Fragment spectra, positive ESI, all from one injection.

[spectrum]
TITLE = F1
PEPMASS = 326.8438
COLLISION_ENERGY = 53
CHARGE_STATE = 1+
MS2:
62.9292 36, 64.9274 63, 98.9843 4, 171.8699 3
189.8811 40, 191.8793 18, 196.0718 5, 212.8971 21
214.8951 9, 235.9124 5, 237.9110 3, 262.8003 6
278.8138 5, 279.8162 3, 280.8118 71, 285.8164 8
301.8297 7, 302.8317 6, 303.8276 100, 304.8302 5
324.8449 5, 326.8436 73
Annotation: Likely inorganic or metal-containing ion. Confidence 0.80. Eluted at 844 s.

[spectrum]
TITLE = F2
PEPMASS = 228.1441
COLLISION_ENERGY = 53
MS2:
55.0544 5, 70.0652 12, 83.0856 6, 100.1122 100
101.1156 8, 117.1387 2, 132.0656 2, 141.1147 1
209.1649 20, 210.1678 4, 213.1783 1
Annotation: Not annotated. The spectrum may be mixed. Eluted at 843 s.

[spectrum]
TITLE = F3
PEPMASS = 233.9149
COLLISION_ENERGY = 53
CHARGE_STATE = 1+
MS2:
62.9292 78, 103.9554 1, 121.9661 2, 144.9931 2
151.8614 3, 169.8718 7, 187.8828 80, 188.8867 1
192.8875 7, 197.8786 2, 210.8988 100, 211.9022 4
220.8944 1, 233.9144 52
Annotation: Likely inorganic or metal-containing ion. Confidence 0.80. Eluted at 839 s.

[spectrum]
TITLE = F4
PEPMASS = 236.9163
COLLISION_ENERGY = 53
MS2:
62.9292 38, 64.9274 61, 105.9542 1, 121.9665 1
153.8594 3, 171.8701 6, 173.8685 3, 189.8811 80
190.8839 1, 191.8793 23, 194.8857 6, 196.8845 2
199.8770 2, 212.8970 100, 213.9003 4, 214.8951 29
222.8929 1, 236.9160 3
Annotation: Likely inorganic or metal-containing ion. Confidence 0.80. Eluted at 844 s.

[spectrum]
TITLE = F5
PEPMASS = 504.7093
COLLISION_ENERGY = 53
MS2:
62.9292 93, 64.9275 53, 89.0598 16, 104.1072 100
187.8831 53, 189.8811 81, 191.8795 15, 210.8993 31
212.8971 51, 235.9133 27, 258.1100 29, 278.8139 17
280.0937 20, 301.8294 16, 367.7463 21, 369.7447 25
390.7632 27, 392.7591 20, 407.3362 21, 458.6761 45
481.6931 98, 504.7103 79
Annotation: Likely inorganic or metal-containing ion. Confidence 0.80. Eluted at 841 s.

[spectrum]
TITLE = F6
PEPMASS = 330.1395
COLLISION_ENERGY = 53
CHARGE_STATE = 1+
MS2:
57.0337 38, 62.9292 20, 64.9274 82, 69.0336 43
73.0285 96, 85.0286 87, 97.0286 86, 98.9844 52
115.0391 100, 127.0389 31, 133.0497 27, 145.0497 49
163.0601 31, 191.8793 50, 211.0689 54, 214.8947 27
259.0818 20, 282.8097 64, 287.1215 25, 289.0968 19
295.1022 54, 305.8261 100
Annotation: Tentative composition C11H24NO10+. Confidence 0.66. Eluted at 844 s.
Structure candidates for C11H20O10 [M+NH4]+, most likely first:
0.27 Vicianose, OC1COC(OCC2OC(O)C(O)C(O)C2O)C(O)C1O
0.05 Glcp-(1<->1)-Xylp, OCC1OC(OC2OCC(O)C(O)C2O)C(O)C(O)C1O
0.03 OCC1OC(O)(CO)C(OC2OCC(O)C(O)C2O)C1O
0.65 not listed
Peak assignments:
295.1022: C11H19O9+
259.0818: C11H15O7+
163.0601: C6H11O5+
145.0497: C6H9O4+
133.0497: C5H9O4+
127.0389: C6H7O3+
115.0391: C5H7O3+
97.0286: C5H5O2+
85.0286: C4H5O2+
73.0285: C3H5O2+
69.0336: C4H5O+
57.0337: C3H5O+

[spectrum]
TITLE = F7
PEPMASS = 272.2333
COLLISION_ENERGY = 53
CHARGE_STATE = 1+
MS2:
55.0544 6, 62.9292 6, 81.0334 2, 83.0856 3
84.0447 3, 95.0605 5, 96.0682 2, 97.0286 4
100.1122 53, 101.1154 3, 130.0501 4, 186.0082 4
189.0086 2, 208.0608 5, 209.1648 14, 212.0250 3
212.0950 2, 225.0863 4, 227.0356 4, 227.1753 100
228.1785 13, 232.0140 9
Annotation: Losses from the precursor: C2H7N to 227.1753. Tentative formulas, best first: C14H30N3O2+, score 0.58. Assuming C14H30N3O2+: assigned ions: 227.1753 C12H23N2O2+, 209.1648 C12H21N2O+, 100.1122 C6H14N+, 95.0605 C5H7N2+, 55.0544 C4H7+. Eluted at 844 s.

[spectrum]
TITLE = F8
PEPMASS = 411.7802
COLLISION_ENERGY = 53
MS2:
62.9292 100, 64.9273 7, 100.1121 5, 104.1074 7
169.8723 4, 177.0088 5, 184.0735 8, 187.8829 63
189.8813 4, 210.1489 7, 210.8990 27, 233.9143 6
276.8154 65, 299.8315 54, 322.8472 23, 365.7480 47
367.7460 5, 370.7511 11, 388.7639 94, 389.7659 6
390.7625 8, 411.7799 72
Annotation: Likely inorganic or metal-containing ion. Confidence 0.80. Eluted at 841 s.

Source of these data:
Instrument: Thermo Q Exactive Orbitrap
Sample metadata: method: MS/MS positive mode; run type: pooled QC; material: Cultured cells; chromatography: HILIC; SeQuant ZIC-pHILIC (150 x 4.2 mm, 5 um)
Dataset: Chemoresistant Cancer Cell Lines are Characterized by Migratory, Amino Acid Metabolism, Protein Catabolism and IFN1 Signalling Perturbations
